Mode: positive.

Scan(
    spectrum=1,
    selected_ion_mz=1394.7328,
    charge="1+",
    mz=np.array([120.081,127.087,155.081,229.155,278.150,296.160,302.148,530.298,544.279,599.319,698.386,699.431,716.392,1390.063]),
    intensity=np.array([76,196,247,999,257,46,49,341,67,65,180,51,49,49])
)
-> By mass alone: 155.081 C7H11N2O2+, 127.087 C6H11N2O+, 120.081 C8H10N+. Eluted at 171 s.

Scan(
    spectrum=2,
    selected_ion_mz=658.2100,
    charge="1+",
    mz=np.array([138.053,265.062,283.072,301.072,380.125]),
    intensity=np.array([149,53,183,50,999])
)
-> Tentative formulas, best first: C30H37NNaO14+, score 0.29; C25H41NO17P+, score 0.22. Eluted at 122 s.

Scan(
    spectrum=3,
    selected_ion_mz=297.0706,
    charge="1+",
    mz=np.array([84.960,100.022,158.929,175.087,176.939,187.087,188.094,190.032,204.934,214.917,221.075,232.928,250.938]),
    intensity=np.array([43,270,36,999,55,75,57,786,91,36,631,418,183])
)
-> Tentative formulas, best first: C16H13N2O2S+, score 0.18. Eluted at 226 s.

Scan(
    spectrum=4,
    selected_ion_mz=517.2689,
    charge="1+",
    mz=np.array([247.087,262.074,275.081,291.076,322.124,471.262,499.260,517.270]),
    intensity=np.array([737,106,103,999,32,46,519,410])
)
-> Best ion formula, uncertain: C31H37N2O5+. Confidence 0.54. Eluted at 349 s.
Peak formulas, by exact mass: 247.087 = C16H11N2O+ | 262.074 = C16H10N2O2+• | 275.081 = C17H11N2O2+ | 291.076 = C17H11N2O3+ | 471.262 = C30H35N2O3+ loss of CH2O2 | 499.260 = C31H35N2O4+ loss of H2O | 517.270 = precursor

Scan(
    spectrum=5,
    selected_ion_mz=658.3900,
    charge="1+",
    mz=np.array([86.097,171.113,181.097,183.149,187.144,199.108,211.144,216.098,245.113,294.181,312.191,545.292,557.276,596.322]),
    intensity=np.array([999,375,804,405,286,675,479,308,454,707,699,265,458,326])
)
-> By mass alone: 171.113 C8H15N2O2+, 86.097 C5H12N+. Often a marker: 86.097 (leucine or isoleucine immonium); isomers are possible. Eluted at 131 s.

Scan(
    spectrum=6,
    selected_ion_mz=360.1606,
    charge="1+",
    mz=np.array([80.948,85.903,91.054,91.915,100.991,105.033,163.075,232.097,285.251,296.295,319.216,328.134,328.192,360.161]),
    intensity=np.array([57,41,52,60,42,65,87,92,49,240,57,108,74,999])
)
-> Neutral losses: CH4O to 328.134. By mass alone: 91.054 C7H7+. Often a marker: 91.054 (benzyl or tropylium); isomers are possible. Eluted at 328 s.

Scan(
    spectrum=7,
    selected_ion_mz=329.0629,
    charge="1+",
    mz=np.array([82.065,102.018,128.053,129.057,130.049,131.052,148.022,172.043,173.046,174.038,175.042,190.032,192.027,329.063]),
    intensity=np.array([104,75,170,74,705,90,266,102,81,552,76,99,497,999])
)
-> By mass alone: 82.065 C5H8N+. Eluted at 245 s.

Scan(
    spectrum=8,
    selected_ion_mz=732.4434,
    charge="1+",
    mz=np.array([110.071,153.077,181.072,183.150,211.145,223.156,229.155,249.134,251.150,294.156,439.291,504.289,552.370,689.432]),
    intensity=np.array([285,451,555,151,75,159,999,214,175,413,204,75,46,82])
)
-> Best ion formula, uncertain: C35H58N9O8+. Confidence 0.65. Eluted at 192 s.
Peak formulas, by exact mass: 110.071 = C5H8N3+ | 153.077 = C6H9N4O+ | 181.072 = C7H9N4O2+ | 183.150 = C10H19N2O+ | 211.145 = C11H19N2O2+ | 223.156 = C11H19N4O+ | 229.155 = C11H21N2O3+ | 251.150 = C12H19N4O2+ | 504.289 = C19H38N9O7+ | 689.432 = C34H57N8O7+ loss of HNCO

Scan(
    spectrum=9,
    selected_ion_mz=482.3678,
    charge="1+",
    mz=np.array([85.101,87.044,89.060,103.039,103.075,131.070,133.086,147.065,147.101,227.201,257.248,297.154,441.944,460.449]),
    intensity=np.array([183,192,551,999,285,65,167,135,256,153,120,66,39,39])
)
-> [M+NH4]+ of C24H48O8; a weak lead is 3,6,9,12,15,18-Hexaoxatriacontanoic acid, CCCCCCCCCCCCOCCOCCOCCOCCOCCOCC(=O)O or something close to it. Likely class: Carboxylic acids and derivatives. Confidence 0.51. Eluted at 327 s.
Peak formulas, by exact mass: 85.101 = C6H13+ | 87.044 = C4H7O2+ | 89.060 = C4H9O2+ | 103.039 = C4H7O3+ | 103.075 = C5H11O2+ | 131.070 = C6H11O3+ | 133.086 = C6H13O3+ | 147.065 = C6H11O4+ | 147.101 = C7H15O3+ | 227.201 = C14H27O2+ | 257.248 = C16H33O2+ | 297.154 = C12H25O8+
Possible structures for C24H48O8 [M+NH4]+ (probability): 3,6,9,12,15,18-Hexaoxatriacontanoic acid, CCCCCCCCCCCCOCCOCCOCCOCCOCCOCC(=O)O 51% | other 49%

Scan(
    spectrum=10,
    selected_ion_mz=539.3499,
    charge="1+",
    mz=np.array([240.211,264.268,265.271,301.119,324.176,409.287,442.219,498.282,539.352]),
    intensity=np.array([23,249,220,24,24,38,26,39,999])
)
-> Ion C27H52N2NaO5S+, likely [M+Na]+ of C27H52N2O5S; structure open. Another ion of the same compound would help confirm this. Confidence 0.89. Eluted at 342 s.
Peak formulas, by exact mass: 264.268 = C18H34N+ | 301.119 = C11H22N2NaO4S+ | 539.352 = precursor

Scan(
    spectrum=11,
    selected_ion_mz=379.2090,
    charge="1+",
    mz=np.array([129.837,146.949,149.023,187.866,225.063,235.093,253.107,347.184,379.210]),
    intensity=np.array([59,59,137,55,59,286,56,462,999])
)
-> Best ion formula, uncertain: C19H32NaO6+. Confidence 0.68. Eluted at 322 s.
Peak formulas, by exact mass: 149.023 = C8H5O3+ | 235.093 = C11H16NaO4+ | 253.107 = C13H17O5+ | 347.184 = C18H28NaO5+ loss of CH4O | 379.210 = precursor

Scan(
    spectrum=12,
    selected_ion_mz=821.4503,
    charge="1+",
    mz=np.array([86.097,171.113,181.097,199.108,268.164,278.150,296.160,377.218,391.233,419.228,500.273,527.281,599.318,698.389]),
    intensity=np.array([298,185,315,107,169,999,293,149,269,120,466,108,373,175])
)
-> By mass alone: 86.097 C5H12N+. Often a marker: 86.097 (leucine or isoleucine immonium); isomers are possible. Eluted at 145 s.

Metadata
Organism: Pseudomonas chlororaphis
Acquired on: Q Exactive
Time: 96 h
Medium: LB agar
Genotype: wild type
Title: Pseud Bac timecourse 2
Repository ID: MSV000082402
